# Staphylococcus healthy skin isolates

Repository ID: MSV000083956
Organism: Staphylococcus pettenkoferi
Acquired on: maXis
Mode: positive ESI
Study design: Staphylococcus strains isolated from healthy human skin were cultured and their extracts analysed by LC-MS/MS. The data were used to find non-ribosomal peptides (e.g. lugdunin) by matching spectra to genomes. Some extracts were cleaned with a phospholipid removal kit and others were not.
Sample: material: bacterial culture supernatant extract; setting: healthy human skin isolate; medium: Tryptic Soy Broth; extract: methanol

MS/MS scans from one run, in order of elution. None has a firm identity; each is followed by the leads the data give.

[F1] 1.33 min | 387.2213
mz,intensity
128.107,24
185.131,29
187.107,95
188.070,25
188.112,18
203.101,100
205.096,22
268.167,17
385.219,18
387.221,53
Ion C17H31N4O6+, likely [M+H]+ of C17H30N4O6; structure open. Likely class: Polypeptides. This scan alone may not settle the call.
Peak formulas, by exact mass: 128.107: C7H14NO+; 185.131: C14H17+; 187.107: C8H15N2O3+; 188.070: C11H10NO2+; 203.101: C8H15N2O4+; 205.096: C11H13N2O2+; 268.167: C13H22N3O3+

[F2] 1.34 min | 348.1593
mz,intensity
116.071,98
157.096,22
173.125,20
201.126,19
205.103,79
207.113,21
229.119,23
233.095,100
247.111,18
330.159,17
Low-mass fragments fit 116.071 C5H10NO2+. No formula scored well. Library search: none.

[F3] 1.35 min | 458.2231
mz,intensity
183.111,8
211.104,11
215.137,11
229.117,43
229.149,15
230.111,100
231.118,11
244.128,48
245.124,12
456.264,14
Ion C19H32N5O8+, likely [M+H]+ of C19H31N5O8; structure open. This scan alone may not settle the call.
Peak formulas, by exact mass: 211.104: C5H15N4O5+; 229.117: C10H17N2O4+; 245.124: C9H17N4O4+
Ranked candidates for C19H31N5O8 [M+H]+: CC(C)C(NC(=O)C(N)CCC(=O)O)C(=O)N1CCCC1C(=O)NC(CC(N)=O)C(=O)O (in silico) 0.11; not listed 0.89
